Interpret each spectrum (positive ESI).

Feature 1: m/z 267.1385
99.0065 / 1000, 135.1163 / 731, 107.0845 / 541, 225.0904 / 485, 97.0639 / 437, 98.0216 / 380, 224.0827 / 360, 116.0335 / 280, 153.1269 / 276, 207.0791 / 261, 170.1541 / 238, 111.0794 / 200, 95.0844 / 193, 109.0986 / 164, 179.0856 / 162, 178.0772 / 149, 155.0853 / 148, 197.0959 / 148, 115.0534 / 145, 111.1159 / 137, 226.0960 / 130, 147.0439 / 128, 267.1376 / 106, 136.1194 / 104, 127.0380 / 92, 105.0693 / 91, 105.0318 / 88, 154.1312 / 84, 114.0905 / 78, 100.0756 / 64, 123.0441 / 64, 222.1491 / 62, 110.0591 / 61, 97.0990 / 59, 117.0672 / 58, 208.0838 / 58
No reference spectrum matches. Formula: undetermined. Precursor loses C3H6 to 225.0904. By mass alone: 111.1159 C8H15+, 97.0990 C7H13+. Retention time: 6.4 min.

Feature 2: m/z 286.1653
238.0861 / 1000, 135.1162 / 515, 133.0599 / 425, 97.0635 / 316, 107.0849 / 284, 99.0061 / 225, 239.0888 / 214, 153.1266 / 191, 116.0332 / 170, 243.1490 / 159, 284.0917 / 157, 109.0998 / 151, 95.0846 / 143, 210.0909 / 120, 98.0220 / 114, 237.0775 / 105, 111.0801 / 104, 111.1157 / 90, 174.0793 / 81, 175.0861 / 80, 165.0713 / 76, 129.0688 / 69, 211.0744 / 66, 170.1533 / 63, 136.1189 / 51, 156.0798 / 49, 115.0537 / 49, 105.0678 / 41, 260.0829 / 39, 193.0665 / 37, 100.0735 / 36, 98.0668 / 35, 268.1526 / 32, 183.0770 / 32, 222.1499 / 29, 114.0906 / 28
Tentative composition C14H24NO5+. This ion alone may not settle the call. Confidence 0.66. Retention time: 6.5 min.
Assigned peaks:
  170.1533 = C10H20NO+ (C4H4O4 lost)
  156.0798 = C11H10N+ (C3H14O5 lost)
  153.1266 = C10H17O+ (C4H7NO4 lost)
  135.1162 = C10H15+ (C4H9NO5 lost)
  129.0688 = C10H9+ (C4H15NO5 lost)
  116.0332 = C4H6NO3+ (C10H18O2 lost)
  115.0537 = C9H7+ (C5H17NO5 lost)
  111.1157 = C8H15+ (C6H9NO5 lost)
  111.0801 = C7H11O+ (C7H13NO4 lost)
  109.0998 = C8H13+ (C6H11NO5 lost)
  107.0849 = C8H11+ (C6H13NO5 lost)
  105.0678 = C8H9+ (C6H15NO5 lost)
  99.0061 = C4H3O3+ (C10H21NO2 lost)
  98.0220 = C4H4NO2+ (C10H20O3 lost)
  97.0635 = C6H9O+ (C8H15NO4 lost)
  95.0846 = C7H11+ (C7H13NO5 lost)

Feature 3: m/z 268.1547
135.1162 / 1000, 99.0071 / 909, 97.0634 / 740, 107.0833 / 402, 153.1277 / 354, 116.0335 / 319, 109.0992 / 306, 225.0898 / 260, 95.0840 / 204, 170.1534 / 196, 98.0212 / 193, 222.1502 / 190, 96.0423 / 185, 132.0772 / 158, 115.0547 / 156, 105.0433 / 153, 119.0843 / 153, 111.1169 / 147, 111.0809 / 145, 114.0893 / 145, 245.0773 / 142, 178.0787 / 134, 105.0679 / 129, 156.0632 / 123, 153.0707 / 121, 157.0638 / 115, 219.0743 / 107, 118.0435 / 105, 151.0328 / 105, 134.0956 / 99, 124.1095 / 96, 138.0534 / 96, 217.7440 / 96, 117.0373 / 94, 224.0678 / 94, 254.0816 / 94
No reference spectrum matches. Ranked ion formulas (unconfirmed): C14H22NO4+ (score 0.53, explains 95%); C11H26NO4S+ (score 0.10, explains 95%). Top candidate: [M+H]+ of C14H21NO4. Under C14H22NO4+: main product ions: 222.1502 C13H20NO2+, 170.1534 C10H20NO+, 157.0638 C11H9O+, 156.0632 C7H10NO3+, 153.1277 C10H17O+, 153.0707 C12H9+, 138.0534 C7H8NO2+, 135.1162 C10H15+, 134.0956 C9H12N+, 124.1095 C8H14N+, 119.0843 C9H11+, 116.0335 C4H6NO3+, 115.0547 C9H7+, 114.0893 C6H12NO+, 111.1169 C8H15+, 111.0809 C7H11O+, 109.0992 C8H13+, 107.0833 C8H11+, 105.0679 C8H9+, 99.0071 C4H3O3+, 98.0212 C4H4NO2+, 97.0634 C6H9O+, 96.0423 C5H6NO+, 95.0840 C7H11+. Precursor loses CH2O2 to 222.1502. Retention time: 6.5 min.

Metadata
Organism: Photorhabdus or Xenorhabdus
Mass spectrometer: impact
Preparation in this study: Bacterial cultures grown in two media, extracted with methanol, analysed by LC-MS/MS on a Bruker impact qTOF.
Extract: methanol
Material: bacterial culture extract
Method: Bruker impact qTOF LC-MS/MS
Data set: PhotoXeno Thai screen
Accession: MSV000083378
